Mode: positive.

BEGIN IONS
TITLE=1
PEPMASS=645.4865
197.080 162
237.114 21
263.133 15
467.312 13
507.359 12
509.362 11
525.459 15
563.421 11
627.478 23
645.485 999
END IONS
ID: Mass differences fit H2O to 627.478. Retention 9.5 min.

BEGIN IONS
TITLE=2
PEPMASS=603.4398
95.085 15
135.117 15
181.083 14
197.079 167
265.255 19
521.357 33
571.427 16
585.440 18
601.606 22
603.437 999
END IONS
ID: Low-mass fragments fit 135.117 C10H15+, 95.085 C7H11+. Retention 9.5 min.

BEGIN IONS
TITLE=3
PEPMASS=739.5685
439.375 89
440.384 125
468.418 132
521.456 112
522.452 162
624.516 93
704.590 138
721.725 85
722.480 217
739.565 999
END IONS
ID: Unknown. Retention 9.5 min.

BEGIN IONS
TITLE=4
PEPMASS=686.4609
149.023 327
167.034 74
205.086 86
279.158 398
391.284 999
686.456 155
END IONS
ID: Ranked ion formulas (unconfirmed): C40H64NO8+ (score 0.27, explains 94%). Retention 9.2 min.

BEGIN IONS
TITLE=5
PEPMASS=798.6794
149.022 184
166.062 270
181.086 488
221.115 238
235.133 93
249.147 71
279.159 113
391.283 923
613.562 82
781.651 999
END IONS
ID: Mass differences fit NH3 to 781.651. Retention 9.8 min.

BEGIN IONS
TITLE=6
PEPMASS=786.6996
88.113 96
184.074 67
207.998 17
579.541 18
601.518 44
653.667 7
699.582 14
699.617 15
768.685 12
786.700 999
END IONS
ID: Mass differences fit H2O to 768.685. Low-mass fragments fit 88.113 C5H14N+. Retention 9.0 min.

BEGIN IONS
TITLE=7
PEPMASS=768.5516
495.440 717 C31H59O4+
509.458 180 C32H61O4+
523.472 999 C33H63O4+
537.486 70 C34H65O4+
551.501 154 C35H67O4+
627.531 137 C41H71O4+ loss of C2H8NO4P
653.556 51
768.555 282 C43H79NO8P+ (precursor)
END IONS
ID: Tentative composition C43H79NO8P+. Retention 10.0 min.

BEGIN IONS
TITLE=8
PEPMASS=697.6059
59.061 197 C2H7N2+
184.069 69
369.352 105 C27H45+
370.356 255
577.518 610 C37H69O4+ loss of C4H12N2O2
580.538 166
582.541 632 C36H72NO4+ loss of C5H9NO2
599.499 999 C34H67N2O6+ loss of C7H14
680.447 78
680.589 90
END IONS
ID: Tentative composition C41H81N2O6+. Another ion of the same compound would help confirm this. Retention 8.7 min.

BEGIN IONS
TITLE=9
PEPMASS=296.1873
149.023 999 C8H5O3+ loss of C8H21NO
205.086 161
279.159 164 C16H23O4+ loss of NH3
END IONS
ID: Likely Dibutyl phthalate, CCCCOC(=O)c1ccccc1C(=O)OCCCC or a close isomer (C16H22O4, [M+NH4]+). Retention 9.2 min.
Chance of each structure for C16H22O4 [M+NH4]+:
45% Dibutyl phthalate, CCCCOC(=O)c1ccccc1C(=O)OCCCC
3% Diisobutyl phthalate, CC(C)COC(=O)c1ccccc1C(=O)OCC(C)C
52% not listed

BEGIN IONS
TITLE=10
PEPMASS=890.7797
573.484 45 C37H65O4+
575.506 122 C37H67O4+
577.517 144 C37H69O4+
591.500 285 C37H67O5+
601.515 44 C39H69O4+
617.515 287 C39H69O5+
619.531 61 C39H71O5+
855.746 55 C55H99O6+ loss of H2O + NH3
873.756 278 C55H101O7+ loss of NH3
890.781 999 C55H104NO7+ (precursor)
END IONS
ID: Tentative composition C55H104NO7+. Retention 9.6 min.

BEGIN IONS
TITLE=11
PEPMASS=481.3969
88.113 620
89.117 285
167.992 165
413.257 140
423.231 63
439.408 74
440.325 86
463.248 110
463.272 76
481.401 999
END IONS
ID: Low-mass fragments fit 88.113 C5H14N+. Retention 9.1 min.

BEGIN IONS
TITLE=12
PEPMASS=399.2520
197.080 328 C10H13O4+
203.097 56
221.105 54
299.163 81 C19H23O3+ loss of C6H12O
338.965 59
349.216 62 C24H29O2+ loss of CH6O2
367.227 129 C24H31O3+ loss of CH4O
381.246 59
381.315 142
399.253 999 C25H35O4+ (precursor)
END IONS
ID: Tentative composition C25H35O4+. Retention 9.5 min.

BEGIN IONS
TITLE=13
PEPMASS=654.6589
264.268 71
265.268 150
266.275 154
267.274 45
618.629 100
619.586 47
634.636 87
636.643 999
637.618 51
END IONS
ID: Ranked ion formulas (unconfirmed): C45H84NO+ (score 0.16, explains 36%). Retention 8.9 min.

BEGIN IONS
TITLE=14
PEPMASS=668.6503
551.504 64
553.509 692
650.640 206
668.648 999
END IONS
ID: Ranked ion formulas (unconfirmed): C42H86NO4+ (score 0.86, explains 60%). The first would be C42H85NO4 as [M+H]+. Mass differences fit H2O to 650.640. Retention 8.7 min.

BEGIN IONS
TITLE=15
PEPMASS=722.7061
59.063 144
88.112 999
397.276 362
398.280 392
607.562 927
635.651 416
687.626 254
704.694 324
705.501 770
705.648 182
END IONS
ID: Mass differences fit H2O to 704.694. Low-mass fragments fit 88.112 C5H14N+. Retention 9.0 min.

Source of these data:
Organism: Mus musculus
Study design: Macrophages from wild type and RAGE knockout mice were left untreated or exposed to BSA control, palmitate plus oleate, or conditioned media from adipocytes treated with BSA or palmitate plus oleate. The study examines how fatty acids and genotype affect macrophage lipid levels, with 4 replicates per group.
Method: QTOF positive mode
Material: macrophages
Genotype: RAGE knockout
Treatment: BSA (control)
Title: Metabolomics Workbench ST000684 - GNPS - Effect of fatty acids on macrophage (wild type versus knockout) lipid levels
